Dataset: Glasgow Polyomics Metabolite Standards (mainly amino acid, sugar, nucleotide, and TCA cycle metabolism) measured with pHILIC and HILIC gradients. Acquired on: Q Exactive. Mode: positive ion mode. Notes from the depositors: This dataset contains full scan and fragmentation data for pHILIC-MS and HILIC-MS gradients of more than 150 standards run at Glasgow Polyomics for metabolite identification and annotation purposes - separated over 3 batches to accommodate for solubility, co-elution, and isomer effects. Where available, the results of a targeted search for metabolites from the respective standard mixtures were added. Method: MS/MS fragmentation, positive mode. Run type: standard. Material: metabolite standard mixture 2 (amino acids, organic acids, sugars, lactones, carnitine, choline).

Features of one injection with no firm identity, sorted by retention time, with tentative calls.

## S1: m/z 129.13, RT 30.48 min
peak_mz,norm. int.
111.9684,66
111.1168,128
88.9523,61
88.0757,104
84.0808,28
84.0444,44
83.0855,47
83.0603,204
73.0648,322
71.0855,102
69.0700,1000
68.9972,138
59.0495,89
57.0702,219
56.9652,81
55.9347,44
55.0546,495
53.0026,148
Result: No annotation.

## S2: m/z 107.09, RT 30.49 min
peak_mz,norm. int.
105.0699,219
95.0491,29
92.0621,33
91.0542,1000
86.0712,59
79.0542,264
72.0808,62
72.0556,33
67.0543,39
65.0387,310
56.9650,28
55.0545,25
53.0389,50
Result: No annotation.

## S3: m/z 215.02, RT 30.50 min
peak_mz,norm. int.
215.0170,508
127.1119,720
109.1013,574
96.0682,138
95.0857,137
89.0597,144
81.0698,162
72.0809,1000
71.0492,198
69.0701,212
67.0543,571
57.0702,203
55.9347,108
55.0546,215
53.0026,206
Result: Fragments with one fitting formula: 89.0597 C4H9O2+, 71.0492 C4H7O+, 67.0543 C5H7+, 55.0546 C4H7+.

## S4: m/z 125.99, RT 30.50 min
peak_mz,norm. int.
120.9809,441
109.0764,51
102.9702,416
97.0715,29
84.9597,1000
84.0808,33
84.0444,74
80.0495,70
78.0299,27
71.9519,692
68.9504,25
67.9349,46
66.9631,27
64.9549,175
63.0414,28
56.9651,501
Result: Reads as inorganic or metal-containing ion. Confidence 0.80.

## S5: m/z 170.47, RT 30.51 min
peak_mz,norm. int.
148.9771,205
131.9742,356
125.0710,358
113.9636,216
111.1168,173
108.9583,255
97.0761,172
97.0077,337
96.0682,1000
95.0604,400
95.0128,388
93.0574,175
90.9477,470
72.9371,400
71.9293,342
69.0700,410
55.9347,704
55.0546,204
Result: Unknown.

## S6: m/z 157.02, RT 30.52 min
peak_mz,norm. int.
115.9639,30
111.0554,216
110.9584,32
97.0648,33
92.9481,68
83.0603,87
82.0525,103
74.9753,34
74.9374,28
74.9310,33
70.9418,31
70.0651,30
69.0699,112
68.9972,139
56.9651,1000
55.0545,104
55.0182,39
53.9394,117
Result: Unassigned.

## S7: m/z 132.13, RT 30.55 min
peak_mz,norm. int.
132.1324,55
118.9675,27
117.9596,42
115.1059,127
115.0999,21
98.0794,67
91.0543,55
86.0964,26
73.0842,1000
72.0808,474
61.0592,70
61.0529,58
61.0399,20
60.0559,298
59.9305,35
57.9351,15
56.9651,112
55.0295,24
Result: Not annotated.

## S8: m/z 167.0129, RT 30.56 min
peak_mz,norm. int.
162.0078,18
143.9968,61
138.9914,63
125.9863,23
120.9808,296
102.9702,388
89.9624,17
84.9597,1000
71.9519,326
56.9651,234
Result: Likely calcium adduct ion: CaC5H7N2O2+. Confidence 0.75.

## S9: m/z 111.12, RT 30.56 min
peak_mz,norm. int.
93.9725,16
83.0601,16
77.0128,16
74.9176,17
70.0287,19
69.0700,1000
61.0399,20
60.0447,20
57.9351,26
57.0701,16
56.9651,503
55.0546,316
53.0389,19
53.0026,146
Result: Not annotated.

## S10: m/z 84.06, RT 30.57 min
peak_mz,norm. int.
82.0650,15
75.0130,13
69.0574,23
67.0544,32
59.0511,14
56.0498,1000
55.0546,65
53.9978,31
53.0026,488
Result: Unknown.

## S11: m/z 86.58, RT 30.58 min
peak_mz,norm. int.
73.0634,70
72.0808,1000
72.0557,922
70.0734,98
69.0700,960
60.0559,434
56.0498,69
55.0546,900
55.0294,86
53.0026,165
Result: No confident match or formula.

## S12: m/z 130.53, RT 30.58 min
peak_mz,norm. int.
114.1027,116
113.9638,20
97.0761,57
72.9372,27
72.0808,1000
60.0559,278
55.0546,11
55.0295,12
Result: Reads as inorganic or metal-containing ion. A better scan would help confirm this. Confidence 0.78.

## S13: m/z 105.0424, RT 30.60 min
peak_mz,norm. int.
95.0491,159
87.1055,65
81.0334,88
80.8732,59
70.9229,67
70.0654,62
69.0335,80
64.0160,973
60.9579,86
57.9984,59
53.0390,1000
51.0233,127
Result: Fragments with one fitting formula: 53.0390 C4H5+, 51.0233 C4H3+.

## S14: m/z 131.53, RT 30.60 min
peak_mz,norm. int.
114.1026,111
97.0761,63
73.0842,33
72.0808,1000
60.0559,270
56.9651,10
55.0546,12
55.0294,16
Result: Not annotated.

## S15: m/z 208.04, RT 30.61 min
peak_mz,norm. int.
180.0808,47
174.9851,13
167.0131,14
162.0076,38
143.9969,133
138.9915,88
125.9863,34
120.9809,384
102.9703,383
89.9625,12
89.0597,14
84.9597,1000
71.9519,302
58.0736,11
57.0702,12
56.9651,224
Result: Reads as inorganic or metal-containing ion. Confidence 0.80.

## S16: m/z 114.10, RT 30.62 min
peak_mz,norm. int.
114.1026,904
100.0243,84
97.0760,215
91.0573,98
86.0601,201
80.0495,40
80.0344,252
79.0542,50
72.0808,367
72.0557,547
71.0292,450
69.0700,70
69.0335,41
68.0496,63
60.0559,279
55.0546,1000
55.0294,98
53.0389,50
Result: No confident match or formula.

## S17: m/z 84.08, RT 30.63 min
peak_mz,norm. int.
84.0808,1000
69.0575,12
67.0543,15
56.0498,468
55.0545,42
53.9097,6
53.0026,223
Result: Fragments with one fitting formula: 56.0498 C3H6N+, 55.0545 C4H7+.

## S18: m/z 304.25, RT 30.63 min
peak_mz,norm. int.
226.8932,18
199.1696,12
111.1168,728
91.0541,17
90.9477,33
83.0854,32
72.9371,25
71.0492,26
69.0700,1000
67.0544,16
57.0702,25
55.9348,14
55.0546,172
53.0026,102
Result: Fragments with one fitting formula: 111.1168 C8H15+, 69.0700 C5H9+, 55.0546 C4H7+.

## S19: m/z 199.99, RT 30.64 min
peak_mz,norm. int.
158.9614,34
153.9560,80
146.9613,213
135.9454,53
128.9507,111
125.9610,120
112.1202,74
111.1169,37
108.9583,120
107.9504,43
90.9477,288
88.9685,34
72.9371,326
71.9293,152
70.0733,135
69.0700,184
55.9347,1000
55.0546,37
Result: Reads as inorganic or metal-containing ion. Confidence 0.80.

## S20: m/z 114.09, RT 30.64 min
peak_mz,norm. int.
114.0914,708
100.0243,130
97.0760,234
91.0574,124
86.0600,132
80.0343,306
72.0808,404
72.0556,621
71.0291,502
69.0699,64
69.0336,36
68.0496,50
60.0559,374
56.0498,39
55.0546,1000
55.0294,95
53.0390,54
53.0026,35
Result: Fragments with one fitting formula: 86.0600 C4H8NO+, 72.0808 C4H10N+, 72.0556 C2H6N3+, 69.0699 C5H9+, 68.0496 C4H6N+, 55.0546 C4H7+, 55.0294 C2H3N2+, 53.0390 C4H5+.

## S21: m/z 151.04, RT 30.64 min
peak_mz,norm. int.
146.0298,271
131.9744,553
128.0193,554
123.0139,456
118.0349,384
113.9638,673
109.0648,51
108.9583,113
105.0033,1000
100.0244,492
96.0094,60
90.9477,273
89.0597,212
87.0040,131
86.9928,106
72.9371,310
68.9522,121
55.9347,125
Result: Fragments with one fitting formula: 89.0597 C4H9O2+. Possible markers: 89.0597 (polyethylene glycol unit).

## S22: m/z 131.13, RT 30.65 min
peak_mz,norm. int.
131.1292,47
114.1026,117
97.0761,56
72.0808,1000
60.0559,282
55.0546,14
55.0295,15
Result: Fragments with one fitting formula: 114.1026 C5H12N3+, 72.0808 C4H10N+.

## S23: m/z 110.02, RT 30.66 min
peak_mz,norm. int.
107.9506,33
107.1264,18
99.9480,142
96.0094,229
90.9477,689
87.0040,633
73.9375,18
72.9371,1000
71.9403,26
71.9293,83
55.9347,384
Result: Reads as inorganic or metal-containing ion. Confidence 0.80.

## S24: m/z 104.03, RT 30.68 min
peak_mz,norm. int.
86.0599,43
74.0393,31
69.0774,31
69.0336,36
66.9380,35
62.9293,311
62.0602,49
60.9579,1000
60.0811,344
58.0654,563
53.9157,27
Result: Unknown.

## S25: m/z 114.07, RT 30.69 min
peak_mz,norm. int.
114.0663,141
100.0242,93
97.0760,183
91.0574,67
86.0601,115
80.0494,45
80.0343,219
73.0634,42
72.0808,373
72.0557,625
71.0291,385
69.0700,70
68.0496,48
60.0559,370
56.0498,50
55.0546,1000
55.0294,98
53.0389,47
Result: Unassigned.
